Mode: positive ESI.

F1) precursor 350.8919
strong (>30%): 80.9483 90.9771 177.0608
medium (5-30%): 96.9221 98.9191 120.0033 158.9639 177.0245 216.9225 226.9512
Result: Likely inorganic or metal-containing ion. RT = 14 s

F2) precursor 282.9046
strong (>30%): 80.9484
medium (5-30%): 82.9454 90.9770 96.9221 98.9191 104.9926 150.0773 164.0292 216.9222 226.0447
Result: Likely inorganic or metal-containing ion. RT = 14 s

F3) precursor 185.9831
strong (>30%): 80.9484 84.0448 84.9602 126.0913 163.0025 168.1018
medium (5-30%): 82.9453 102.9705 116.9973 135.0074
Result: Likely inorganic or metal-containing ion. A better scan would help confirm this. RT = 14 s

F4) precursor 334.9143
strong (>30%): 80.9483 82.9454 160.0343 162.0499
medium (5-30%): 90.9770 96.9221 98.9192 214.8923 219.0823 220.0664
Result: Likely inorganic or metal-containing ion. A better scan would help confirm this. RT = 14 s

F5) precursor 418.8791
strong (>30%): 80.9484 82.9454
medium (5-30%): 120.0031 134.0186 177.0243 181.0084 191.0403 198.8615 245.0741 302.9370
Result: Likely inorganic or metal-containing ion. RT = 15 s

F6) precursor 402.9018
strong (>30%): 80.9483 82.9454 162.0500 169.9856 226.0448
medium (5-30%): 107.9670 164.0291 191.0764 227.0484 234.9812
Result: Likely inorganic or metal-containing ion. RT = 15 s

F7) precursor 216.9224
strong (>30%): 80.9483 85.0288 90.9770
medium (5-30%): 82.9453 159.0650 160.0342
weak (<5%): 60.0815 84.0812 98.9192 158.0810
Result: Likely salt cluster ion: C2H2O4ClNa4+. RT = 15 s

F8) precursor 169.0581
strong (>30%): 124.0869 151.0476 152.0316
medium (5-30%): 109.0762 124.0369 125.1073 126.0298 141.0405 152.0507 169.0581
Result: [M+Na]+ of C5H10N2O3, probably Glutamine, NC(=O)CCC(N)C(=O)O. RT = 16 s.
Chance of each structure for C5H10N2O3 [M+Na]+: Glutamine, NC(=O)CCC(N)C(=O)O 81%; other 19%
Peak assignments: 124.0369 = C4H7NNaO2+ loss of CH3NO; 151.0476 = C5H8N2NaO2+ loss of H2O; 152.0316 = C5H7NNaO3+ loss of NH3; 169.0581 = C5H10N2NaO3+ (precursor)

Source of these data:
Organism: Homo sapiens
MS platform: Q Exactive
Material: blood plasma
Project: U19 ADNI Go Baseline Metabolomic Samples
